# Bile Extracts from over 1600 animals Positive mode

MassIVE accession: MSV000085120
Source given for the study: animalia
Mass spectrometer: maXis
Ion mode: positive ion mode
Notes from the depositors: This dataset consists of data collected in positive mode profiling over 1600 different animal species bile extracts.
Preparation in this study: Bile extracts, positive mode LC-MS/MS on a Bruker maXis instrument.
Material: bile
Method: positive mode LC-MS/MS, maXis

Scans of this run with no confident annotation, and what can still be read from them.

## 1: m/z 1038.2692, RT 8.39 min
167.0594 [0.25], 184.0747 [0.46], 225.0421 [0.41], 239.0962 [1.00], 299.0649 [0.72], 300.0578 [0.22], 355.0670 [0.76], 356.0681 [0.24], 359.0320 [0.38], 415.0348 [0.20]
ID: Likely siloxane background ion. This scan alone may not settle the call. (p = 0.93)

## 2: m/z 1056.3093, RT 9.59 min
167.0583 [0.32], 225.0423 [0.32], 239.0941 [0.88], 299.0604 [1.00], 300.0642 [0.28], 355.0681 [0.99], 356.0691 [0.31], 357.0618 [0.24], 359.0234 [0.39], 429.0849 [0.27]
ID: Likely siloxane background ion. (p = 0.95)

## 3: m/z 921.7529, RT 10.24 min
319.2201 [0.25], 320.2227 [0.05], 321.2391 [0.11] <C18H34NaO3+>, 603.5372 [0.05] <C39H71O4+>, 639.4084 [0.03], 639.4952 [0.19], 640.4958 [0.08], 641.5094 [0.14], 642.5204 [0.04], 921.7559 [1.00] <C57H102NaO7+ (precursor)>
ID: Best ion formula, uncertain: C57H102NaO7+. The call may need more than this one scan. (p = 0.52)
